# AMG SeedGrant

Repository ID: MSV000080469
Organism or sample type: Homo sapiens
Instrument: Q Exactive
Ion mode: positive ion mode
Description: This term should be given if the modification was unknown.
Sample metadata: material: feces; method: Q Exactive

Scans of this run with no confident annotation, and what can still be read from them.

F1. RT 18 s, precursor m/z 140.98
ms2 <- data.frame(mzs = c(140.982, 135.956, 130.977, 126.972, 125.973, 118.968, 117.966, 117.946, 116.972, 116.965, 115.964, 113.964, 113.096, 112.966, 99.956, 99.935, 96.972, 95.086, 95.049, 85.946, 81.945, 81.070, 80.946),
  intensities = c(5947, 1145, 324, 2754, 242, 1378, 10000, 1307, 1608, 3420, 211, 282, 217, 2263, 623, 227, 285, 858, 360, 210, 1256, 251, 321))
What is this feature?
Reads as inorganic or metal-containing ion. Confidence 0.80.

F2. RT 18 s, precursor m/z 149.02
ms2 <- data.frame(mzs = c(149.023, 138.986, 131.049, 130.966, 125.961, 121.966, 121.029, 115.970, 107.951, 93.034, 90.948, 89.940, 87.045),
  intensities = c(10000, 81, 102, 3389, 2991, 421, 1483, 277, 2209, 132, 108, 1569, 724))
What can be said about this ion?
Reads as inorganic or metal-containing ion. Confidence 0.80.

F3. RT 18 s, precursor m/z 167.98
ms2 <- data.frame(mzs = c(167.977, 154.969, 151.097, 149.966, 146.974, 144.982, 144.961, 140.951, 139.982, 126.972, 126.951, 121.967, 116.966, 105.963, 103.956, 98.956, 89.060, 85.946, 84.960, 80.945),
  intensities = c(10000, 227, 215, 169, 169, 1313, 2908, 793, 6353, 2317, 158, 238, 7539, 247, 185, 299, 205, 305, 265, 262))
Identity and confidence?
Reads as inorganic or metal-containing ion. Confidence 0.80.

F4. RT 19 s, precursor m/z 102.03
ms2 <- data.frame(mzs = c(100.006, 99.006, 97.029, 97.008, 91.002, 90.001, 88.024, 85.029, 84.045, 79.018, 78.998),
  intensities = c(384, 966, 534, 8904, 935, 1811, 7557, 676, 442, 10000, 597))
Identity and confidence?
Fragments with one fitting formula: 85.029 C4H5O2+.

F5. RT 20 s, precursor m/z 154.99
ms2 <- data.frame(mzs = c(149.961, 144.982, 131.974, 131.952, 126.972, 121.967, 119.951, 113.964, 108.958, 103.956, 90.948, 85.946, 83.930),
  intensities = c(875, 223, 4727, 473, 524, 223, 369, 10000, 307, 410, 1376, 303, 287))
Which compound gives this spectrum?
Reads as inorganic or metal-containing ion. Confidence 0.80.

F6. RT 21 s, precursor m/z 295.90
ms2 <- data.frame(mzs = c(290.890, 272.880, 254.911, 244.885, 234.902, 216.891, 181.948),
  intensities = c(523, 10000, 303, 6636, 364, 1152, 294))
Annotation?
Reads as inorganic or metal-containing ion. Confidence 0.80.

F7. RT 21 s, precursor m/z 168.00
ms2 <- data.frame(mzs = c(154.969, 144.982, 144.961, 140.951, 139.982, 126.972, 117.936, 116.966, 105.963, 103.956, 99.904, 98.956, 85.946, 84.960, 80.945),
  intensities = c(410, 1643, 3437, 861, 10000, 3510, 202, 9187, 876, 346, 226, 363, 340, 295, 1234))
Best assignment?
Reads as inorganic or metal-containing ion. Confidence 0.80.

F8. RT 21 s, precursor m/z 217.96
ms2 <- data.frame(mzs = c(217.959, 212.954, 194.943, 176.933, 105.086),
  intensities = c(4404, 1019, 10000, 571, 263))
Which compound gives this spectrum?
Reads as inorganic or metal-containing ion. Confidence 0.80.

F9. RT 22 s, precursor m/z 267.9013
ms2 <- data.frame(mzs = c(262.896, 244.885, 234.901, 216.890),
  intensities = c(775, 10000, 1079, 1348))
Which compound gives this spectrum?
Reads as inorganic or metal-containing ion. Confidence 0.80.

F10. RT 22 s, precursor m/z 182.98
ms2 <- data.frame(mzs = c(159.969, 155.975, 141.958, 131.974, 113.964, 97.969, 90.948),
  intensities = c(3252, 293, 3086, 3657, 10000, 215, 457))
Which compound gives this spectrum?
Reads as inorganic or metal-containing ion. Confidence 0.80.

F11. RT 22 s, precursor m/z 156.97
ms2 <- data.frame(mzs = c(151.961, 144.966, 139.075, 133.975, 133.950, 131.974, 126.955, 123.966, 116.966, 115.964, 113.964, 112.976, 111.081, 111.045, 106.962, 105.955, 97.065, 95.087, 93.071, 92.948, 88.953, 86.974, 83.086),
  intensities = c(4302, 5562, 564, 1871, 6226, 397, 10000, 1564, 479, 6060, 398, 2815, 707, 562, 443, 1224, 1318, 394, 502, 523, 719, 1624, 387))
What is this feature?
Reads as inorganic or metal-containing ion. Confidence 0.80.

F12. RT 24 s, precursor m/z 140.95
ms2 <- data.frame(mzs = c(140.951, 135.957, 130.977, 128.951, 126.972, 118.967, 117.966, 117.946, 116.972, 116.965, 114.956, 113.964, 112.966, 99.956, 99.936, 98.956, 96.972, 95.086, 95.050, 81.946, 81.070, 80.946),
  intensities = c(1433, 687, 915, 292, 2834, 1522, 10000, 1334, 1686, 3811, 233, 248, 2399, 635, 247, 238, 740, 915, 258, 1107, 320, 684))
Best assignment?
Reads as inorganic or metal-containing ion. Confidence 0.80.

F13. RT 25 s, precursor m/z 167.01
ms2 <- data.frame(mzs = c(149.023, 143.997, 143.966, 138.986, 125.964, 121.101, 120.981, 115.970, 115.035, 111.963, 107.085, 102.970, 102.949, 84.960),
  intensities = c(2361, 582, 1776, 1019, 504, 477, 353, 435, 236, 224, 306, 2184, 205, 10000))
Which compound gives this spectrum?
Reads as inorganic or metal-containing ion. Confidence 0.80.

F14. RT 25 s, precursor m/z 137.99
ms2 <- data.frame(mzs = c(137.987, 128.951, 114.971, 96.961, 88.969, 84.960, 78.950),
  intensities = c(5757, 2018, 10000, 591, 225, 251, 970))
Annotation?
Reads as inorganic or metal-containing ion. Confidence 0.80.

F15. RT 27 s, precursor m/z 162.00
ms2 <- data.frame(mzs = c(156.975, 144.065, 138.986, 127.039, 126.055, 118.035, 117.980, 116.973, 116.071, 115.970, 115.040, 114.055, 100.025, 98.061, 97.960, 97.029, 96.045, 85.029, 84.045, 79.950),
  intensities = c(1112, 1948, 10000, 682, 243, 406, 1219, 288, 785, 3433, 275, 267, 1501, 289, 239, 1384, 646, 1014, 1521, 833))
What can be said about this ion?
Reads as inorganic or metal-containing ion. This scan alone may not settle the call. Confidence 0.78.

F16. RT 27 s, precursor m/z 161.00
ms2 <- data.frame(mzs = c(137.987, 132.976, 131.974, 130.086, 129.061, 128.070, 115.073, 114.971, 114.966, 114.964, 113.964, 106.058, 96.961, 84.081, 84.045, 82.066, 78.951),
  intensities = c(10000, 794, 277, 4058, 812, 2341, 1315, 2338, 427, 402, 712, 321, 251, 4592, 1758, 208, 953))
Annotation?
Reads as inorganic or metal-containing ion. This scan alone may not settle the call. Confidence 0.78.
